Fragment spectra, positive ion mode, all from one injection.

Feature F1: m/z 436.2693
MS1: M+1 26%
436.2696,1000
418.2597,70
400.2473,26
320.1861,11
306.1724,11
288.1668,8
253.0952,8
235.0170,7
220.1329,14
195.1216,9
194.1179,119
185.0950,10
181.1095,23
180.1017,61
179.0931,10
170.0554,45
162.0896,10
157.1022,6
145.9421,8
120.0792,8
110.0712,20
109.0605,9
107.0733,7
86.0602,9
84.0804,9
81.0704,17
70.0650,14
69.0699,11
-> Ion formula probably C24H38NO6+. RT = 452 s Energy setting: 32.
Ranked candidates for C24H37NO6 [M+H]+: CCC(CC1(C)CC(CC)C(C(CC)c2cc[n+](C)cc2C(=O)[O-])O1)C(O)CC(=O)O (13%) | none of these (87%)
Peaks: 69.0699: C5H9+ | 70.0650: C4H8N+ | 81.0704: C6H9+ | 84.0804: C5H10N+ | 86.0602: C4H8NO+ | 157.1022: C12H13+ | 180.1017: C10H14NO2+ | 181.1095: C10H15NO2+• | 194.1179: C11H16NO2+ | 220.1329: C13H18NO2+ | 320.1861: C18H26NO4+ | 400.2473: C24H34NO4+ (loss of 2 H2O) | 418.2597: C24H36NO5+ (loss of H2O) | 436.2696: C24H38NO6+ (precursor)

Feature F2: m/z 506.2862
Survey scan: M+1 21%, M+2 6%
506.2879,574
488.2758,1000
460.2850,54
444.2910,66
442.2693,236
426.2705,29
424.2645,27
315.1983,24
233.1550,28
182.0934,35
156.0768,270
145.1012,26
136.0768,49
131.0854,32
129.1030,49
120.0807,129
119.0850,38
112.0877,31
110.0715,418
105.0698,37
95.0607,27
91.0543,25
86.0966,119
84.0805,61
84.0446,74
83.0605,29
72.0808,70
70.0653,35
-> C26H40N3O7+; most likely C26H39N3O7 as [M+H]+. No structure assigned. RT = 447 s Energy setting: 32.
Peaks: 72.0808: C4H10N+ | 84.0446: C4H6NO+ | 84.0805: C5H10N+ | 86.0966: C5H12N+ | 110.0715: C5H8N3+ | 120.0807: C8H10N+ | 129.1030: C6H13N2O+ | 156.0768: C6H10N3O2+ | 442.2693: C25H36N3O4+ (loss of CH2O2 + H2O) | 488.2758: C26H38N3O6+ (loss of H2O) | 506.2879: C26H40N3O7+ (precursor)

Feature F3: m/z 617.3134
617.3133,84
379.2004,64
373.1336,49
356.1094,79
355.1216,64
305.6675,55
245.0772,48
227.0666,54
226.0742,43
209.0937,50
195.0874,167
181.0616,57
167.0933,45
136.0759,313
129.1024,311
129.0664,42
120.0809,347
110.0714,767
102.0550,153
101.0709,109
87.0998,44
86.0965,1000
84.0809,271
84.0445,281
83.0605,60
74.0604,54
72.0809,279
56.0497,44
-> C26H45N6O11+; most likely C26H44N6O11 as [M+H]+. No structure assigned. A better scan would help confirm this. The spectrum may be mixed. RT = 452 s Energy setting: 32.
Peaks: 56.0497: C3H6N+ | 72.0809: C4H10N+ | 74.0604: C3H8NO+ | 83.0605: C4H7N2+ | 84.0445: C4H6NO+ | 84.0809: C5H10N+ | 86.0965: C5H12N+ | 101.0709: C4H9N2O+ | 102.0550: C4H8NO2+ | 110.0714: C5H8N3+ | 120.0809: C8H10N+ | 129.0664: C5H9N2O2+ | 129.1024: C6H13N2O+ | 136.0759: C8H10NO+ | 167.0933: C7H11N4O+ | 181.0616: C8H9N2O3+ | 227.0666: C9H11N2O5+ | 245.0772: C9H13N2O6+ | 355.1216: C9H19N6O9+ | 356.1094: C14H18N3O8+ | 617.3133: C26H45N6O11+ (precursor)

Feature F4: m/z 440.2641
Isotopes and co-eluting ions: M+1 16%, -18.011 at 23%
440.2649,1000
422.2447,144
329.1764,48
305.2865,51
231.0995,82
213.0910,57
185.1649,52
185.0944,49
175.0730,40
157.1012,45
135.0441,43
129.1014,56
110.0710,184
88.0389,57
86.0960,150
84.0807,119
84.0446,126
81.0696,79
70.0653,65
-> Ion formula probably C23H38NO7+. A better scan would help confirm this. RT = 456 s Energy setting: 32.
Ranked candidates for C23H37NO7 [M+H]+: CCN1CC2(COC)CCC(O)C34C2CC(O)(C13)C1(O)CC(OC)C2CC4C1(O)C2O (17%) | CCN1CC2(COC)CCC(OC)C34C2CC(O)(C13)C1(O)CC(O)C2CC4C1(O)C2O (10%) | CCN1CC2(CO)CCC(O)C34C1C(C(OC)C23)C1(O)CC(OC)C2CC4(O)C1C2O (6%) | CCN1CC2(COC)CCC(O)C34C5CC6C(OC)CC(O)(C5C6O)C(O)(C(O)C23)C14 (5%) | CCN1CC2(COC)CCC(O)C34C1C(CC23)C1(O)C(O)C(OC)C2CC4C1(O)C2O (3%) | none of these (59%)
Peaks: 70.0653: C4H8N+ | 81.0696: C6H9+ | 84.0446: C4H6NO+ | 84.0807: C5H10N+ | 86.0960: C5H12N+ | 88.0389: C3H6NO2+ | 135.0441: C8H7O2+ | 157.1012: C12H13+ | 213.0910: C14H13O2+ | 440.2649: C23H38NO7+ (precursor)

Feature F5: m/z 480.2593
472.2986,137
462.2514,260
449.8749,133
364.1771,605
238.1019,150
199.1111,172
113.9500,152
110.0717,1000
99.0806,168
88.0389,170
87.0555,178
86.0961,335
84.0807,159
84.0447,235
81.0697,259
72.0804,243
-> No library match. Formula: undetermined. Fragments with one fitting formula: 110.0717 C5H8N3+, 99.0806 C6H11O+, 88.0389 C3H6NO2+, 87.0555 C3H7N2O+, 86.0961 C5H12N+, 84.0807 C5H10N+, 84.0447 C4H6NO+, 81.0697 C6H9+, 72.0804 C4H10N+. The spectrum may be mixed. RT = 456 s Energy setting: 32.

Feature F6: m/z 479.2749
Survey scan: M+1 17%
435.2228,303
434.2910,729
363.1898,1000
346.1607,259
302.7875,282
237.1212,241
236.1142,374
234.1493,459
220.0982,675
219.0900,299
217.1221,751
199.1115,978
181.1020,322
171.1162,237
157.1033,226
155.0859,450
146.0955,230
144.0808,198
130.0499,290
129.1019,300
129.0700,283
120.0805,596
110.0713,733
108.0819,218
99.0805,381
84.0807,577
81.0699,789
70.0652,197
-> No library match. Formula: undetermined. Fragments with one fitting formula: 155.0859 C12H11+, 144.0808 C10H10N+, 130.0499 C5H8NO3+, 129.0700 C10H9+, 120.0805 C8H10N+, 110.0713 C5H8N3+, 99.0805 C6H11O+, 84.0807 C5H10N+, 81.0699 C6H9+, 70.0652 C4H8N+. RT = 456 s Energy setting: 32.

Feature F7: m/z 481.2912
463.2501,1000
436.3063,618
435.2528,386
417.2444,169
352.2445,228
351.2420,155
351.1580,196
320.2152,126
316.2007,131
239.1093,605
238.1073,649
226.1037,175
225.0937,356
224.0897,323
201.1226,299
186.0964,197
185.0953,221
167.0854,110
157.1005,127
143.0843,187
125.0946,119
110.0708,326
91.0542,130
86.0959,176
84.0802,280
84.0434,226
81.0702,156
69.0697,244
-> Ion formula probably C25H41N2O7+. A better scan would help confirm this. The spectrum may be mixed. RT = 451 s Energy setting: 32.

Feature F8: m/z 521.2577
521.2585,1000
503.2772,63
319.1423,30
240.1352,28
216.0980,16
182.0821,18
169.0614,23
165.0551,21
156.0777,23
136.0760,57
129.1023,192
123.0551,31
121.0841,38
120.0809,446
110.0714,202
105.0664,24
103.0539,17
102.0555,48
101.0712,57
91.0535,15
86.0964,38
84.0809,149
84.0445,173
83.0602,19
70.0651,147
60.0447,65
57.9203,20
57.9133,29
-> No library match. Formula: undetermined. Fragments with one fitting formula: 169.0614 C7H9N2O3+, 136.0760 C8H10NO+, 129.1023 C6H13N2O+, 123.0551 C6H7N2O+, 120.0809 C8H10N+, 110.0714 C5H8N3+, 105.0664 C3H9N2O2+, 102.0555 C4H8NO2+, 101.0712 C4H9N2O+, 86.0964 C5H12N+, 84.0809 C5H10N+, 84.0445 C4H6NO+, 70.0651 C4H8N+, 60.0447 C2H6NO+. The spectrum may be mixed. RT = 451 s Energy setting: 32.

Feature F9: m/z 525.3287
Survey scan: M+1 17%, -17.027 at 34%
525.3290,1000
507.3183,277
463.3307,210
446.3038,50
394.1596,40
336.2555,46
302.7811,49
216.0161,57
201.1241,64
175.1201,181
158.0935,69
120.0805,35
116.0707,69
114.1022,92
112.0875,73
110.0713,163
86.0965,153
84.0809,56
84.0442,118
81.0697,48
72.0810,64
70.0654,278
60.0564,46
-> Ion formula probably C26H45N4O7+. RT = 450 s Energy setting: 32.
Peaks: 70.0654: C4H8N+ | 72.0810: C4H10N+ | 81.0697: C6H9+ | 84.0442: C4H6NO+ | 84.0809: C5H10N+ | 86.0965: C5H12N+ | 110.0713: C5H8N3+ | 112.0875: C5H10N3+ | 114.1022: C5H12N3+ | 116.0707: C5H10NO2+ | 120.0805: C8H10N+ | 201.1241: C9H17N2O3+ | 336.2555: C23H32N2+• | 507.3183: C26H43N4O6+ (loss of H2O) | 525.3290: C26H45N4O7+ (precursor)

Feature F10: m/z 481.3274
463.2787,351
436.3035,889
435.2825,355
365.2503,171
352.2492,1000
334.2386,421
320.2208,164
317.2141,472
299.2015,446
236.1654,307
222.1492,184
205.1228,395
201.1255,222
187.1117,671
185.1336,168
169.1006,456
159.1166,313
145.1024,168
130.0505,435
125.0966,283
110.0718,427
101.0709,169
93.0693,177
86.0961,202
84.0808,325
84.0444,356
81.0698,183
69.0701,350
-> Composition C26H45N2O6+; not identified further. A better scan would help confirm this. The spectrum may be mixed. RT = 450 s Energy setting: 32.
Peaks: 69.0701: C5H9+ | 81.0698: C6H9+ | 84.0444: C4H6NO+ | 84.0808: C5H10N+ | 86.0961: C5H12N+ | 93.0693: C7H9+ | 101.0709: C4H9N2O+ | 125.0966: C8H13O+ | 130.0505: C5H8NO3+ | 159.1166: C12H15+ | 169.1006: C13H13+ | 185.1336: C14H17+ | 187.1117: C13H15O+ | 205.1228: C13H17O2+ | 222.1492: C13H20NO2+ | 236.1654: C14H22NO2+ | 317.2141: C23H27N+• | 334.2386: C20H32NO3+ | 352.2492: C20H34NO4+

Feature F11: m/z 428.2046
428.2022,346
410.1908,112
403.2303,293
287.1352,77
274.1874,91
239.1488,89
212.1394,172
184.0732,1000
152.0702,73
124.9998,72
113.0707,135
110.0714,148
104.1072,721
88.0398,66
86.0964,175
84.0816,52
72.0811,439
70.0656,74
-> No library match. Formula: undetermined. Fragments with one fitting formula: 113.0707 C5H9N2O+, 110.0714 C5H8N3+, 104.1072 C5H14NO+, 88.0398 C3H6NO2+, 86.0964 C5H12N+, 72.0811 C4H10N+, 70.0656 C4H8N+. The spectrum may be mixed. RT = 451 s Energy setting: 32.

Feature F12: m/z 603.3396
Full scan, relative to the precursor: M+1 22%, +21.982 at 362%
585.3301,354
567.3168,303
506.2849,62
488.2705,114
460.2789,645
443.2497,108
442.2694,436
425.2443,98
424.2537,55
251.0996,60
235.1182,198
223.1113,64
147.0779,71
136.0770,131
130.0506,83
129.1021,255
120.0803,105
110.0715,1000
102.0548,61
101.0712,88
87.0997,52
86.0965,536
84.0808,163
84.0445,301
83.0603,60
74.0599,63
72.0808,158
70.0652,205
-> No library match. Ranked ion formulas (unconfirmed): C31H47N4O8+ (score 0.19, explains 87%). Precursor loses H2O to 585.3301. Fragments with one fitting formula: 129.1021 C6H13N2O+, 120.0803 C8H10N+, 110.0715 C5H8N3+, 102.0548 C4H8NO2+, 101.0712 C4H9N2O+, 86.0965 C5H12N+, 84.0808 C5H10N+, 84.0445 C4H6NO+, 83.0603 C4H7N2+, 74.0599 C3H8NO+, 72.0808 C4H10N+, 70.0652 C4H8N+. RT = 446 s Energy setting: 32.

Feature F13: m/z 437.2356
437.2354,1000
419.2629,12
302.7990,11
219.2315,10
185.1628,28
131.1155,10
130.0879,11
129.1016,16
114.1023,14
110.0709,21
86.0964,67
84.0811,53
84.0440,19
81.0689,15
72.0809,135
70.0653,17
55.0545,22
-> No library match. Ranked ion formulas (unconfirmed): C16H33N6O8+ (score 0.14, explains 67%). Fragments with one fitting formula: 114.1023 C5H12N3+, 110.0709 C5H8N3+, 86.0964 C5H12N+, 84.0811 C5H10N+, 84.0440 C4H6NO+, 72.0809 C4H10N+, 70.0653 C4H8N+, 55.0545 C4H7+. The spectrum may be mixed. RT = 448 s Energy setting: 32.

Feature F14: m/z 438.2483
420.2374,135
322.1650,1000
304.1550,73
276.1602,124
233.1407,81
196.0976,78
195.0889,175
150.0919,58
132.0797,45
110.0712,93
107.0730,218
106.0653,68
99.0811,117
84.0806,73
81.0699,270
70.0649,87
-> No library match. Ranked ion formulas (unconfirmed): C23H36NO7+ (score 0.94, explains 91%). If right, neutral C23H35NO7, [M+H]+. Assuming C23H36NO7+: main product ions: 420.2374 C23H34NO6+, 322.1650 C17H24NO5+, 304.1550 C17H22NO4+, 276.1602 C16H22NO3+, 196.0976 C10H14NO3+, 150.0919 C9H12NO+, 106.0653 C7H8N+, 99.0811 C6H11O+, 84.0806 C5H10N+, 81.0699 C6H9+, 70.0649 C4H8N+. The spectrum may be mixed. RT = 446 s Energy setting: 32.

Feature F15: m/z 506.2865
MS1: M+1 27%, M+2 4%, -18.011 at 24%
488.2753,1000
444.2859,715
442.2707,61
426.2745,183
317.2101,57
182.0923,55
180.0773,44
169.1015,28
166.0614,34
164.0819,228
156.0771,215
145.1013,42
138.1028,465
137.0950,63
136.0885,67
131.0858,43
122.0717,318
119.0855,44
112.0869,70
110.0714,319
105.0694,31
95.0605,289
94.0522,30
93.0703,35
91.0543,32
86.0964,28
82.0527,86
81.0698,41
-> C26H40N3O7+; most likely C26H39N3O7 as [M+H]+. No structure assigned. RT = 450 s Energy setting: 32.
Peaks: 81.0698: C6H9+ | 95.0605: C5H7N2+ | 110.0714: C5H8N3+ | 112.0869: C5H10N3+ | 119.0855: C9H11+ | 122.0717: C6H8N3+ | 131.0858: C10H11+ | 138.1028: C7H12N3+ | 145.1013: C11H13+ | 156.0771: C6H10N3O2+ | 164.0819: C8H10N3O+ | 180.0773: C8H10N3O2+ | 182.0923: C8H12N3O2+ | 426.2745: C25H36N3O3+ (loss of CH4O4) | 442.2707: C25H36N3O4+ (loss of CH2O2 + H2O) | 444.2859: C25H38N3O4+ (loss of CH2O3) | 488.2753: C26H38N3O6+ (loss of H2O)

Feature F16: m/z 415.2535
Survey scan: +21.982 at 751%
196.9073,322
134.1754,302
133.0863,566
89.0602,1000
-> [M+H]+ of C18H38O10, probably Nonaethylene glycol, OCCOCCOCCOCCOCCOCCOCCOCCOCCO. RT = 448 s Energy setting: 32.
Ranked candidates for C18H38O10 [M+H]+: Nonaethylene glycol, OCCOCCOCCOCCOCCOCCOCCOCCOCCO (81%) | OCCOCCOCCOCC(COCCO)COCCOCCOCCO (7%) | none of these (12%)
Peaks: 89.0602: C4H9O2+ (piece *CCOCCO) | 133.0863: C6H13O3+ (piece *CCOCCOCCO)

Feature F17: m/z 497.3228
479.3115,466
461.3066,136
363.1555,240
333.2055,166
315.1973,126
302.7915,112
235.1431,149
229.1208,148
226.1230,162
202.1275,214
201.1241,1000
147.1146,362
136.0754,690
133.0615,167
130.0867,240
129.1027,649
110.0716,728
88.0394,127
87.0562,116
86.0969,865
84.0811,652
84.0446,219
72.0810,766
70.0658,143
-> Ion formula probably C26H45N2O7+. A better scan would help confirm this. The spectrum may be mixed. RT = 452 s Energy setting: 32.
Peaks: 70.0658: C4H8N+ | 72.0810: C4H10N+ | 84.0446: C4H6NO+ | 84.0811: C5H10N+ | 86.0969: C5H12N+ | 87.0562: C3H7N2O+ | 88.0394: C3H6NO2+ | 129.1027: C6H13N2O+ | 130.0867: C6H12NO2+ | 133.0615: C4H9N2O3+ | 136.0754: C8H10NO+ | 201.1241: C9H17N2O3+ | 226.1230: C15H16NO+ | 333.2055: C20H29O4+ | 479.3115: C26H43N2O6+ (loss of H2O)

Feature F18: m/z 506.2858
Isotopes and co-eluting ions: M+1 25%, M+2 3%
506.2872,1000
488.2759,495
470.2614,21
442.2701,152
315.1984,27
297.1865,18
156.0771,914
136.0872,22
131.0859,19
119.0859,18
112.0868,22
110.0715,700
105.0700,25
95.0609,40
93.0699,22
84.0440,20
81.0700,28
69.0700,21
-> C26H40N3O7+; most likely C26H39N3O7 as [M+H]+. No structure assigned. RT = 455 s Energy setting: 32.
Peaks: 95.0609: C5H7N2+ | 110.0715: C5H8N3+ | 156.0771: C6H10N3O2+ | 442.2701: C25H36N3O4+ (loss of CH2O2 + H2O) | 488.2759: C26H38N3O6+ (loss of H2O) | 506.2872: C26H40N3O7+ (precursor)

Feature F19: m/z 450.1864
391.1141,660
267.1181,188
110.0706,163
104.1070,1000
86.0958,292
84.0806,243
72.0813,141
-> Tentatively the lipid LPC 9:1;O2 (C17H34NO9P, [M+Na]+). RT = 452 s Energy setting: 32.
Peaks: 72.0813: C4H10N+ | 84.0806: C5H10N+ | 86.0958: C5H12N+ | 104.1070: C5H14NO+ | 391.1141: C14H25NaO9P+ (loss of C3H9N)

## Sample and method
Mass spectrometer: Thermo Q Exactive HF-X Orbitrap
Study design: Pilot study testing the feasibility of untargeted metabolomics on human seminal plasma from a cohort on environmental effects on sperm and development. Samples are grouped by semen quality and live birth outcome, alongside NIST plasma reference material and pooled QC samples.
Run type: pooled QC
This injection: chromatography: Reversed phase; Acquity UPLC HSS T3 C18 (100 x 2.1mm, 1.8um); material: Seminal plasma
Study: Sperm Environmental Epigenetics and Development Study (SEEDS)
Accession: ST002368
